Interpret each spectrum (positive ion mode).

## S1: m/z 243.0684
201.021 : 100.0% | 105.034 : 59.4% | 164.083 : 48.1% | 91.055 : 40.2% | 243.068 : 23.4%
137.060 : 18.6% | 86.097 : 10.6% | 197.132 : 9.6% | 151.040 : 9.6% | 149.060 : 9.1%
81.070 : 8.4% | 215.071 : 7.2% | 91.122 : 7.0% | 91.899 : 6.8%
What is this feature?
Precursor loses C3H6 to 201.021. By mass alone: 91.055 C7H7+, 81.070 C6H9+. Often a marker: 91.055 (benzyl or tropylium); isomers are possible. Retention 3.0 min.

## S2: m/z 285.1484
229.086 : 100.0% (C14H13O3+ loss of C4H8) | 163.039 : 72.5% (C9H7O3+) | 257.081 : 56.8% | 147.080 : 33.4% (C10H11O+) | 173.096 : 28.2% (C12H13O+)
133.065 : 27.5% (C9H9O+) | 239.106 : 26.2% (C16H15O2+ loss of C2H6O) | 191.106 : 14.3% (C12H15O2+ loss of C6H6O) | 121.065 : 9.6% (C8H9O+) | 107.050 : 8.9% (C7H7O+)
230.089 : 8.5% | 145.065 : 7.8% (C10H9O+) | 267.138 : 7.4% (C18H19O2+ loss of H2O) | 164.042 : 6.7%
What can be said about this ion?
C18H21O3+; most likely C18H20O3 as [M+H]+. No structure assigned. (p = 0.73). Retention 3.2 min.
Structure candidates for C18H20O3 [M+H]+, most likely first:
- CC1c2cc(CCCO)ccc2OC1c1ccc(O)cc1, p=0.11
- something else, p=0.89

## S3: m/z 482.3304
75.027 : 100.0% (C3H7S+) | 428.298 : 54.9% (C27H42NOS+ loss of 3 H2O) | 92.053 : 30.4% (C3H10NS+) | 337.253 : 25.4% (C24H33O+) | 319.242 : 16.0% (C24H31+)
174.095 : 14.3% (C8H16NOS+) | 446.308 : 10.5% (C27H44NO2S+ loss of 2 H2O) | 213.164 : 8.8% (C16H21+) | 108.048 : 8.3% (C3H10NOS+) | 227.180 : 7.5% (C17H23+)
199.148 : 7.4% (C15H19+) | 400.320 : 7.2% (C26H42NO2+ loss of CH6O2S) | 209.132 : 7.0% (C16H17+) | 171.117 : 6.6% (C13H15+)
Best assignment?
Tentatively CSCCNC(=O)CCC(C)C1CCC2C3C(O)CC4CC(O)CCC4(C)C3CC(O)C12C or a related isomer (C27H47NO4S, [M+H]+). Likely class: Steroids and steroid derivatives. (p = 0.52). Retention 4.5 min.
Structure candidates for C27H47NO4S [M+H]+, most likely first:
- CSCCNC(=O)CCC(C)C1CCC2C3C(O)CC4CC(O)CCC4(C)C3CC(O)C12C, p=0.36
- CSCCNC(=O)CCC(C)C1CCC2C3C(O)C(O)C4CC(O)CCC4(C)C3CCC12C, p=0.14
- CSCCNC(=O)CCC(C)C1C(O)CC2C3C(O)CC4CC(O)CCC4(C)C3CCC21C (in silico), p=0.03
- something else, p=0.47

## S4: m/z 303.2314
60.045 : 100.0% | 303.232 : 92.2% (C20H31O2+ (precursor)) | 284.295 : 68.1% | 95.086 : 53.1% (C7H11+) | 81.070 : 37.8% (C6H9+)
149.096 : 36.4% (C10H13O+) | 147.117 : 31.4% (C11H15+) | 109.101 : 27.7% (C8H13+) | 121.101 : 24.1% (C9H13+) | 107.086 : 22.8% (C8H11+)
254.285 : 22.7% | 67.055 : 22.5% (C5H7+) | 93.070 : 22.4% (C7H9+) | 161.133 : 21.6% (C12H17+)
Annotation?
Composition C20H31O2+; not identified further. (p = 1.00). Retention 6.1 min.

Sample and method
Organism or sample type: Rattus norvegicus
Acquired on: Q Exactive
Preparation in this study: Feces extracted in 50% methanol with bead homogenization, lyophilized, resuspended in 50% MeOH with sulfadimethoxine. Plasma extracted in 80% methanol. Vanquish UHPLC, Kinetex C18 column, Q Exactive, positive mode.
Treatment: prebiotic diet (GOS and polydextrose)
Material: feces
Latitude and longitude as deposited: 42.06 N, 87.67 W
Strain: Sprague Dawley
Time: time point 2
Extract: methanol-water methanol-water (1:1)
Method: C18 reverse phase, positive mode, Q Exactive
Data set: ONR Primary - Stool and Plasma
Keywords: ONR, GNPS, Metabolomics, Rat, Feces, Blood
